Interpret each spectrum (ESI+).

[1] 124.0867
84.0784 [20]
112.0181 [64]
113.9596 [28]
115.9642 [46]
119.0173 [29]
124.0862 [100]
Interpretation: Tentative composition C6H10N3+. A better scan would help confirm this. Retention time: 291 s.

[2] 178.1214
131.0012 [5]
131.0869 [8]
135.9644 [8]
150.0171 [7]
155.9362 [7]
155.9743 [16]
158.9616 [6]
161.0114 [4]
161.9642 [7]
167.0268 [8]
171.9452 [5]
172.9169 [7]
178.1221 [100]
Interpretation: Tentative composition C11H16NO+. A better scan would help confirm this. Retention time: 273 s.

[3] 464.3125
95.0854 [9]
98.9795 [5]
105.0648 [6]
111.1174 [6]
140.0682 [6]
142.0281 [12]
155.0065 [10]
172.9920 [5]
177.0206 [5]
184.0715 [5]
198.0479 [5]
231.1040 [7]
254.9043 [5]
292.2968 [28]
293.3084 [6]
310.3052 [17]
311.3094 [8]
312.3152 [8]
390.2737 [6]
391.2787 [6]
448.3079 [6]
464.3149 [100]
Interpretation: Low-mass fragments fit 105.0648 C3H9N2O2+, 95.0854 C7H11+. Retention time: 288 s.

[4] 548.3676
101.1104 [9]
104.1090 [28]
117.9573 [5]
124.9979 [7]
136.9289 [4]
158.9265 [7]
171.9047 [5]
184.0721 [100] = C5H15NO4P+
184.1075 [7]
185.0796 [8] = C9H13O4+
192.0150 [5]
219.1519 [7]
256.0766 [5]
282.9249 [5]
385.4534 [10]
409.3292 [6] = C25H45O4+
443.1350 [6]
528.0623 [5]
536.9406 [5]
539.4949 [7]
545.2593 [5]
548.3688 [97] = C28H55NO7P+ (precursor)
Interpretation: A weak lead: LPC 20:2, C28H54NO7P, [M+H]+. Retention time: 293 s.

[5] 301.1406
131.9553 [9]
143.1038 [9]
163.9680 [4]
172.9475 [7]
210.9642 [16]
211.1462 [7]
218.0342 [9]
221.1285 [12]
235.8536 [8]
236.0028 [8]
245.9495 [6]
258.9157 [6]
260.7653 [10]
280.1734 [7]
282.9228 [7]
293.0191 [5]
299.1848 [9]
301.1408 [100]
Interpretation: Tentative composition C16H22NaO4+. Retention time: 304 s.

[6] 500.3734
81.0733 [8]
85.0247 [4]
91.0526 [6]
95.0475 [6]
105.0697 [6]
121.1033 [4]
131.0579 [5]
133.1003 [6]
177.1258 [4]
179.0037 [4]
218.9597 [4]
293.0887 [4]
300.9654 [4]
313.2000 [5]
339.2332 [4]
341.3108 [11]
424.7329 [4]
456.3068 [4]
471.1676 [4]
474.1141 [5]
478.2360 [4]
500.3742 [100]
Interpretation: Low-mass fragments fit 133.1003 C10H13+, 105.0697 C8H9+. Retention time: 305 s.

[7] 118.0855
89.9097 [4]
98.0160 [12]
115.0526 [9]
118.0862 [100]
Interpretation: Tentative composition C5H12NO2+. Retention time: 285 s.

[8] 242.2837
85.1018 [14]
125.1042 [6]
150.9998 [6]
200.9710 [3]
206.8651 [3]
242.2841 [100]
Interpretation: The ion is C16H36N+. Retention time: 274 s.

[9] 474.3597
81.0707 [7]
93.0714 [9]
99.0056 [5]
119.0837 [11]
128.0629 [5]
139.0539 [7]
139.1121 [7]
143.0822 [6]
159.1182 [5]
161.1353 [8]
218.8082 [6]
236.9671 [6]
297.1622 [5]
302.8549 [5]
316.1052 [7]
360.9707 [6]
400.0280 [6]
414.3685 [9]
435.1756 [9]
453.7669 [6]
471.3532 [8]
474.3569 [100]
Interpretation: Low-mass fragments fit 139.1121 C9H15O+. Retention time: 295 s.

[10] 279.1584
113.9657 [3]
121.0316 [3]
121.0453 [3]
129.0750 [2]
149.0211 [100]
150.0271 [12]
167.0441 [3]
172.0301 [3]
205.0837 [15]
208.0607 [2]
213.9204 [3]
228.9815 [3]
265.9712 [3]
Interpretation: C16H23O4+; most likely C16H22O4 as [M+H]+. No structure assigned. Much of the strong signal is not assigned to this ion. Retention time: 305 s.

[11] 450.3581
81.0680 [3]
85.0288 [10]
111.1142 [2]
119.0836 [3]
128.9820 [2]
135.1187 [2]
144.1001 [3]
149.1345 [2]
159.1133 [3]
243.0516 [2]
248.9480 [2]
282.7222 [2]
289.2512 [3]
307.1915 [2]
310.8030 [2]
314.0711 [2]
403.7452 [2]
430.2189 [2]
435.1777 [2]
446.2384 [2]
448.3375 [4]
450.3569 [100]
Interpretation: Tentative composition C27H48NO4+. Retention time: 291 s.

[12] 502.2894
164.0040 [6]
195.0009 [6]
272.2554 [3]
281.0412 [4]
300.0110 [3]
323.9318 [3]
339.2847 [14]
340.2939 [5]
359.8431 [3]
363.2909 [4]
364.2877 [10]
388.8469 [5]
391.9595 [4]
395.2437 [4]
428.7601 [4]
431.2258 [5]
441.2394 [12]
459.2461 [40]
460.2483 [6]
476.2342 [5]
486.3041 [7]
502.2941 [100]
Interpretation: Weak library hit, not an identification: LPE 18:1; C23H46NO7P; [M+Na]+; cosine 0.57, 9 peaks. Retention time: 273 s.

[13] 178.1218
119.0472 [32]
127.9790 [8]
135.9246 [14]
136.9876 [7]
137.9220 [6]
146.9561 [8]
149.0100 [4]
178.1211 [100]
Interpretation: Tentative composition C11H16NO+. A better scan would help confirm this. Retention time: 305 s.

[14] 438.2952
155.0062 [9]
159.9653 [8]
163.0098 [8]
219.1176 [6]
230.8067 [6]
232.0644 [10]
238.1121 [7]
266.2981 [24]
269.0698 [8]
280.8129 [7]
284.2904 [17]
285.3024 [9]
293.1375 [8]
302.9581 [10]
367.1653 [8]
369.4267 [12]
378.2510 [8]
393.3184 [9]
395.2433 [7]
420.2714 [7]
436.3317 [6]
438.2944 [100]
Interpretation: The ion is C21H45NO6P+. A better scan would help confirm this. Retention time: 277 s.

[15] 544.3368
86.0974 [7]
104.1059 [30] = C5H14NO+
146.9812 [12] = C2H5NaO4P+
180.9562 [2]
184.0713 [9]
339.2887 [10] = C21H39O3+
340.2929 [3]
459.2466 [2] = C21H41NaO7P+ (C5H11N lost)
485.2638 [52] = C23H43NaO7P+ (C3H9N lost)
486.2664 [16]
504.3411 [2]
504.5482 [2]
505.3415 [2]
507.4994 [3]
509.9896 [3]
522.3576 [3]
540.7337 [2]
541.2314 [2]
541.3285 [20]
541.8320 [17]
542.3379 [7]
544.3362 [100] = C26H52NNaO7P+ (precursor)
Interpretation: C26H52NNaO7P+; most likely C26H52NO7P as [M+Na]+. No structure assigned. Class: Glycerophospholipids. Retention time: 277 s.

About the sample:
Species: Mus musculus
Instrument: maXis
Sample metadata: health: autism spectrum disorder model
Study: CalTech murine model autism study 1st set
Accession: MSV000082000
